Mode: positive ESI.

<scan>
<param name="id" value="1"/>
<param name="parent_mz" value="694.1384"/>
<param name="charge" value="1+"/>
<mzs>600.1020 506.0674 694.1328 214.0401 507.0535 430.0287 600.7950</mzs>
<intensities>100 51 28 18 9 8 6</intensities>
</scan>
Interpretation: Best ion formula, uncertain: C36H31N3O6P3+. This scan alone may not settle the call. RT 19.1 min.
Peak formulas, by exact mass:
600.1020 = C35H25NO3P3+ (CH6N2O3 lost)
694.1328 = precursor
Ranked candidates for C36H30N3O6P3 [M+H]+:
c1ccc(OP2(Oc3ccccc3)=NP(Oc3ccccc3)(Oc3ccccc3)=NP(Oc3ccccc3)(Oc3ccccc3)=N2)cc1 (33%)
something else (67%)

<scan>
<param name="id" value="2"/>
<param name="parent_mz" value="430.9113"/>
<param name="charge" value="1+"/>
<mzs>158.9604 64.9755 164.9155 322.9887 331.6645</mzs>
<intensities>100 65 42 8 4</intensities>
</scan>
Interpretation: Reads as inorganic or metal-containing ion. RT 21.0 min.

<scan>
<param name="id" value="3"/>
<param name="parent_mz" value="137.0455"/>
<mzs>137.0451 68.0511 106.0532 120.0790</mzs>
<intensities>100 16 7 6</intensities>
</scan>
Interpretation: Best ion formula, uncertain: C5H5N4O+. This scan alone may not settle the call. RT 22.0 min.

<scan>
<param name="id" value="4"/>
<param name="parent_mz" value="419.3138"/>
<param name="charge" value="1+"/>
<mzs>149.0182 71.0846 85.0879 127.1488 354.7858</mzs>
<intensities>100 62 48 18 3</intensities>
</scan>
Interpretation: The ion is C26H43O4+. Some main peaks are unassigned, so the spectrum may be mixed. RT 22.7 min.

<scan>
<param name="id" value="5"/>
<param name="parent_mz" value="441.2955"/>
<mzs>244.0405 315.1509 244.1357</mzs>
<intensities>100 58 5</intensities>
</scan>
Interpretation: Best ion formula, uncertain: C26H42NaO4+. This ion alone may not settle the call. Some main peaks are unassigned, so the spectrum may be mixed. RT 23.0 min.

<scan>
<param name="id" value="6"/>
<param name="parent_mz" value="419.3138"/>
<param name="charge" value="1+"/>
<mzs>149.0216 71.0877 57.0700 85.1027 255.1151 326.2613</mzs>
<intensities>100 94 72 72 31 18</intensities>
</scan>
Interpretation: Best ion formula, uncertain: C26H43O4+. This scan alone may not settle the call. Some main peaks are unassigned, so the spectrum may be mixed. RT 23.9 min.

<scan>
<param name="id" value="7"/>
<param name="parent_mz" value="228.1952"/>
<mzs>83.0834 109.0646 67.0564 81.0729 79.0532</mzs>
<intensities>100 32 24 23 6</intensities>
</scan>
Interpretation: The ion is C13H26NO2+. Some main peaks are unassigned, so the spectrum may be mixed. RT 24.1 min.

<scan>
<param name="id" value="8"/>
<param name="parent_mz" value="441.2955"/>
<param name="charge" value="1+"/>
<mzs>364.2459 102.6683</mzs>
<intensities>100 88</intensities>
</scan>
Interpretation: Best ion formula, uncertain: C26H42NaO4+. This ion alone may not settle the call. RT 25.3 min.

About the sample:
Mass spectrometer: 6530A Q-TOF LC/MS
Preparation in this study: Standards analysed by LC-MS/MS on an Agilent 6530A Q-TOF with collision energies of 10, 20 and 30 eV.
Sample: run type: standard
Dataset: Schizokinen and its analogues - MS2 - molecular networking
Keywords: Schizokinen derivatives MS2
